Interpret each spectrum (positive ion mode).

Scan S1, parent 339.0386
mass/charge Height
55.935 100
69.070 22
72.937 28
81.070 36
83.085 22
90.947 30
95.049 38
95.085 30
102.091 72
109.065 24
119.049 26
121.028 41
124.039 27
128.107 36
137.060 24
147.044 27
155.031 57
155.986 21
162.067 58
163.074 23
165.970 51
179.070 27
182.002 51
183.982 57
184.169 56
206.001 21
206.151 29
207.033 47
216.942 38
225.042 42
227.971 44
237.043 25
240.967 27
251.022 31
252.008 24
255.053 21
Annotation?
Low-mass fragments fit 137.060 C8H9O2+, 128.107 C7H14NO+, 124.039 C6H6NO2+, 109.065 C7H9O+, 102.091 C5H12NO+, 95.085 C7H11+, 95.049 C6H7O+, 83.085 C6H11+, 81.070 C6H9+, 69.070 C5H9+. No formula scored well. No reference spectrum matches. RT = 1.8 min

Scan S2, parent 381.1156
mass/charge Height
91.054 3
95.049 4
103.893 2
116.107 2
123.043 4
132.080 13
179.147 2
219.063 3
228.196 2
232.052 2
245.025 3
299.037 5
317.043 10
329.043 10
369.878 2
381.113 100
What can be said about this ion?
Tentative composition C16H22NaO9+. This ion alone may not settle the call. RT = 1.8 min

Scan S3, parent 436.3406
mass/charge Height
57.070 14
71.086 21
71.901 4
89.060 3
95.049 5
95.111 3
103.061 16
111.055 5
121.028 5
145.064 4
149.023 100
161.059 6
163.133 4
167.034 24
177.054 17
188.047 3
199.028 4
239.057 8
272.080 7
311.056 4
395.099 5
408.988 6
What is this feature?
Ion C26H46NO4+, likely [M+NH4]+ of C26H42O4; structure open. Class: Benzene and substituted derivatives. Estimated probability 0.86. RT = 1.8 min.
Ranked candidates for C26H42O4 [M+NH4]+: Dinonyl phthalate, CCCCCCCCCOC(=O)c1ccccc1C(=O)OCCCCCCCCC (11%); Octyl decyl phthalate, CCCCCCCCCCOC(=O)c1ccccc1C(=O)OCCCCCCCC (5%); 1-O-heptyl 2-O-undecyl benzene-1,2-dicarboxylate, CCCCCCCCCCCOC(=O)c1ccccc1C(=O)OCCCCCCC (4%); bis(2-ethylheptyl) benzene-1,2-dicarboxylate, CCCCCC(CC)COC(=O)c1ccccc1C(=O)OCC(CC)CCCCC (3%); none of these (77%)
Fragment ions: 57.070 = C4H9+; 71.086 = C5H11+; 95.049 = C6H7O+; 121.028 = C7H5O2+; 149.023 = C8H5O3+; 161.059 = C10H9O2+; 163.133 = C8H19O3+; 167.034 = C8H7O4+; 177.054 = C10H9O3+

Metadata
Organism: Alternaria
MS platform: Q Exactive
Material: fungal culture extract
Time: 3 weeks
Extract: ethyl acetate
Method: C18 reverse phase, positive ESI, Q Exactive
Title: Chemical and Genetic Fungal Diversity
Keywords: LCMS, ALTERNARIA
Accession: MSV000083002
